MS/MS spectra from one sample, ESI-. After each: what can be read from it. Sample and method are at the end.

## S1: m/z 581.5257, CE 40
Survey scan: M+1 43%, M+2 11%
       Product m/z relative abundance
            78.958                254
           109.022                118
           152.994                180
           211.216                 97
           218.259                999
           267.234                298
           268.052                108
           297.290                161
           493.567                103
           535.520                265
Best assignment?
Tentative composition C35H69N2O4-. Much of the strong signal is not assigned to this ion. It comes off at 562 s.

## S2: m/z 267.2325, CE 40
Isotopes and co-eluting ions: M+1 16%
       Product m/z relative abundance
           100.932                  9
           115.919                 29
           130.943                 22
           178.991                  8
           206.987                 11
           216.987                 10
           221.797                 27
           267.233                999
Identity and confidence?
Ion formula C17H31O2-; adduct and structure open. Possibly formed in the source. It comes off at 562 s.

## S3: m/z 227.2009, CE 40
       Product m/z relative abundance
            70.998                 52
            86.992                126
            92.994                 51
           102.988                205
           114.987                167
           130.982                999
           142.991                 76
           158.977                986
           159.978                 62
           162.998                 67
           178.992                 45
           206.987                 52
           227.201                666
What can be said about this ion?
Tentative composition C14H27O2-. This scan alone may not settle the call. Much of the strong signal is not assigned to this ion. The spectrum may be mixed. It comes off at 562 s.

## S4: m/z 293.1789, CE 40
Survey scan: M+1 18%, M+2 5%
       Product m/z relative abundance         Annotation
            96.959                815            HO4S-
           217.763                125
           293.179                999 C14H29O4S- precursor
What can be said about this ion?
Tentatively Myristyl sulfate, CCCCCCCCCCCCCCOS(=O)(=O)O or a related isomer (C14H30O4S, [M-H]-). It comes off at 562 s.
Possible structures for C14H30O4S [M-H]- (probability): Myristyl sulfate, CCCCCCCCCCCCCCOS(=O)(=O)O (0.56) | sodium-tetradecyl-sulfate, CCCCC(CC)CCC(CC(C)C)OS(=O)(=O)O (0.23) | none of these (0.21)

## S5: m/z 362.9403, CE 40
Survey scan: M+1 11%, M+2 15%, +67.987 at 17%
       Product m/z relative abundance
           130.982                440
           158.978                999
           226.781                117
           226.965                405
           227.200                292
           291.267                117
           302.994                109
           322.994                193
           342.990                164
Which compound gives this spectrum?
Likely inorganic or metal-containing ion. It comes off at 562 s.

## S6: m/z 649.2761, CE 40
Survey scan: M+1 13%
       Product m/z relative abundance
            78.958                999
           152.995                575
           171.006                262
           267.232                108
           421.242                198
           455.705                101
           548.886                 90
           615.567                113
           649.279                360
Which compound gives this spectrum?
Formula candidates: C33H46O11P- (76% of fragment height). It comes off at 562 s.

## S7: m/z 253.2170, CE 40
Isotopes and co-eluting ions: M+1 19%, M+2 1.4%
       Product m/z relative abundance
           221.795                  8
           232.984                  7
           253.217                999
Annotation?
Tentative composition C16H29O2-. This scan alone may not settle the call. It comes off at 563 s.

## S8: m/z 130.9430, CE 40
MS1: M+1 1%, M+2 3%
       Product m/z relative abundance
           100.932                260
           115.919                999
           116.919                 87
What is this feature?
Likely inorganic or metal-containing ion. It comes off at 563 s.

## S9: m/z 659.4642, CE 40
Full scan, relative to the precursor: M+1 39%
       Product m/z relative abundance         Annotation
            78.958                108             O3P-
           152.030                 60
           253.217                999        C16H29O2-
           255.233                315        C16H31O2-
           379.222                 86       C18H36O6P-
           659.471                137
Which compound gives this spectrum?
Likely formula C36H69O8P ([M-H]-, ion C36H68O8P-). Likely class: Glycerophospholipids. It comes off at 563 s.
Possible structures for C36H69O8P [M-H]- (probability): CCCCC=CCCCCCCCCCC(=O)OC(COC(=O)CCCCCCCCCCCCCCC)COP(=O)(O)OC (0.29) | none of these (0.71)

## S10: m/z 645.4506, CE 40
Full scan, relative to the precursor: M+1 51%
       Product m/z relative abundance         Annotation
            78.958                 90             O3P-
           133.121                 62
           217.827                264
           217.854                372
           227.201                494        C14H27O2-
           250.218                 50
           267.233                999        C17H31O2-
           617.732                 58
           645.456                121
Best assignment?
Likely formula C35H67O8P ([M-H]-, ion C35H66O8P-). It comes off at 563 s.
Possible structures for C35H67O8P [M-H]- (probability): CCCCCCCC=CCCCCCCCC(=O)OC(COC(=O)CCCCCCCCCCCCC)COP(=O)(O)OC (0.26) | none of these (0.74)

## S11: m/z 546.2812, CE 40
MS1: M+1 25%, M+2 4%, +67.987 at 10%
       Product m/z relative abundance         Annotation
            78.958                172             O3P-
           152.995                 98
           217.965                 64
           218.807                132
           218.831                 65
           253.217                223        C16H29O2-
           267.234                 55        C17H31O2-
           281.248                999        C18H33O2-
           292.060                 65
           478.293                490
           546.277                130 C24H46NNaO9P- precursor
Identity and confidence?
Tentatively the lipid LPE 18:1 (C23H46NO7P, [M-H+HCOONa]-). Another ion of the same compound would help confirm this. It comes off at 564 s.

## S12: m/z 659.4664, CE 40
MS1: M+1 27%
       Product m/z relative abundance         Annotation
            78.958                 78             O3P-
           112.984                102
           159.084                 74
           218.787                627
           240.008                 71
           253.217                999        C16H29O2-
           255.233                305        C16H31O2-
           659.468                135 C36H68O8P- precursor
Identity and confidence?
Likely formula C36H69O8P ([M-H]-, ion C36H68O8P-). It comes off at 564 s.
Possible structures for C36H69O8P [M-H]- (probability): CCCCC=CCCCCCCCCCC(=O)OC(COC(=O)CCCCCCCCCCCCCCC)COP(=O)(O)OC (0.29) | none of these (0.71)

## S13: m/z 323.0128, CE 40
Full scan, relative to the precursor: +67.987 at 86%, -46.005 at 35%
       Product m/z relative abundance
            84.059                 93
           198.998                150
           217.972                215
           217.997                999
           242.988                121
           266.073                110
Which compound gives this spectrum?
Formula candidates: C13H11N2O4S2- (88% of fragment height). It comes off at 564 s.

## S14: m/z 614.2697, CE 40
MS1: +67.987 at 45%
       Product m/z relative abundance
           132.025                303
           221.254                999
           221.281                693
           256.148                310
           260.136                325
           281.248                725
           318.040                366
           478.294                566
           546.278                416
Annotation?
Tentative composition C27H46NNaO11P-. Another ion of the same compound would help confirm this. It comes off at 564 s.

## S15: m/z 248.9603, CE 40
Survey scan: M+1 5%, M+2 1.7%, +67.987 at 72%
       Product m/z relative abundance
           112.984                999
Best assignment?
Likely salt cluster ion: C4O4F6Na-. It comes off at 564 s.

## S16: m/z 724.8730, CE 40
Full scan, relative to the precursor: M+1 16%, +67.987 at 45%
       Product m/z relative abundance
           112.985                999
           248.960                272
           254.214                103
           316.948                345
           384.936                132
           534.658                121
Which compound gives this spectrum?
Likely salt cluster ion: C11H7O18F6Na8-. It comes off at 565 s.

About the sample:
Sample origin: Edwardsiella tarda
Acquired on: Agilent 6470A
Treatment: exogenous L-arginine
Strain: ATCC 15947
Material: Bacterial cells
Time: 5 h
Medium: M9 minimal medium
Run details: sample source: Wild-type
Study: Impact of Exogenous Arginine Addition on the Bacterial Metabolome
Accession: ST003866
